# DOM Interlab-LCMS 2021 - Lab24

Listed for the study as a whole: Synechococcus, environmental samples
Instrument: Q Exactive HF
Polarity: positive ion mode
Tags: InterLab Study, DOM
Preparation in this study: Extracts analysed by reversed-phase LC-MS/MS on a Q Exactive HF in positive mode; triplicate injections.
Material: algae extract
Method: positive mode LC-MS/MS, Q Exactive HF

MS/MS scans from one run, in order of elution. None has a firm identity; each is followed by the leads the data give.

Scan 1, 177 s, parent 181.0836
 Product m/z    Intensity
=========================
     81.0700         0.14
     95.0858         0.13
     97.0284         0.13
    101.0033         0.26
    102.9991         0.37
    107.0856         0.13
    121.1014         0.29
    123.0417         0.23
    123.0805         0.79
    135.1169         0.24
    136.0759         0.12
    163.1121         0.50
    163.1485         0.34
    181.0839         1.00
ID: Ion formula probably C8H14NaO3+. Another ion of the same compound would help confirm this.

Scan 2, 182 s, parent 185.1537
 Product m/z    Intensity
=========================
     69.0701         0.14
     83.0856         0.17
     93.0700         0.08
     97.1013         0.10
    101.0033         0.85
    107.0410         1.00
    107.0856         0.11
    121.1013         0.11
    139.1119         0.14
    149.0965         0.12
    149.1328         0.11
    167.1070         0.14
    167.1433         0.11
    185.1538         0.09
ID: Precursor loses H2O to 167.1433, 2 H2O to 149.1328, C2H6O to 139.1119. Ion C11H21O2+, likely [M+H]+ of C11H20O2; structure open.

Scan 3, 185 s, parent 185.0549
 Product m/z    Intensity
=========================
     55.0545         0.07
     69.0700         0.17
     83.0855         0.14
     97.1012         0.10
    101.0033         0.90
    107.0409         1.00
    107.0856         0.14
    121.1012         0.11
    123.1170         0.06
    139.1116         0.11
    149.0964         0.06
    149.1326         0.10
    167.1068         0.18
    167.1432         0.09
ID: Fragments with one fitting formula: 55.0545 C4H7+.

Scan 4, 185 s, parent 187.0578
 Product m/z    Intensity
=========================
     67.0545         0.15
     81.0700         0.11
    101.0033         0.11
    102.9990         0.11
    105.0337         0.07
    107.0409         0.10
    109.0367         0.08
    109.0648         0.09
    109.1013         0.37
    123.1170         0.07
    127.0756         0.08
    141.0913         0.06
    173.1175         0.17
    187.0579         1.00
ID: Ion formula probably C6H12NaO5+. Another ion of the same compound would help confirm this.

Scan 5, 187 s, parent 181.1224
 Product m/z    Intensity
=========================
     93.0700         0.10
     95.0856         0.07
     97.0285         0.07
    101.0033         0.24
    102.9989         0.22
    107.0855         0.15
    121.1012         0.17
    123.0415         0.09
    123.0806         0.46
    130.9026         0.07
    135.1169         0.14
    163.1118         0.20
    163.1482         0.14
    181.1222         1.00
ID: Precursor loses H2O to 163.1118, CH2O2 to 135.1169. [M+H]+ of C11H16O2; a weak lead is Dihydroactinidiolide, CC1(C)CCCC2(C)OC(=O)C=C12 or something close to it. (p = 0.63).
Candidates for C11H16O2 [M+H]+, with the chance of each: Dihydroactinidiolide, CC1(C)CCCC2(C)OC(=O)C=C12 (0.43); 5-(but-3-en-1-yl)-3-propylfuran-2(5H)-one, C=CCCC1C=C(CCC)C(=O)O1 (0.04); none of these (0.53)

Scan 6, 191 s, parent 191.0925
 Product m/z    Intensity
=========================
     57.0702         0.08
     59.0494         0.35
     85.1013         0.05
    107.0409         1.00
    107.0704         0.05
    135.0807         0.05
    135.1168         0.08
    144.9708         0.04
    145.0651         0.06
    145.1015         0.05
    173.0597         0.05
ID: Precursor loses C5H8O4 to 59.0494. Fragments with one fitting formula: 145.1015 C11H13+, 135.0807 C9H11O+, 107.0704 C4H11O3+, 85.1013 C6H13+, 59.0494 C3H7O+, 57.0702 C4H9+.

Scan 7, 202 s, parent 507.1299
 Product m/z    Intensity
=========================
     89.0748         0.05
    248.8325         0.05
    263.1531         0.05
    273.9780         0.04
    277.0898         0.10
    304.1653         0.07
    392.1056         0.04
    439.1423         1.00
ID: Candidate ion formulas, none certain: C23H22F3N4O4S+ (score 0.18, explains 83%).

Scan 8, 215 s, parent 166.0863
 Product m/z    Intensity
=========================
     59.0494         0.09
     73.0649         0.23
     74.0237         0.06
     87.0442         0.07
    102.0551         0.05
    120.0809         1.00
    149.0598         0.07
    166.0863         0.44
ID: Precursor loses CH2O2 to 120.0809. Likely Phenylalanine, NC(Cc1ccccc1)C(=O)O (C9H11NO2, [M+H]+). (p = 0.89).
Candidates for C9H11NO2 [M+H]+, with the chance of each: Phenylalanine, NC(Cc1ccccc1)C(=O)O (0.89); none of these (0.11)
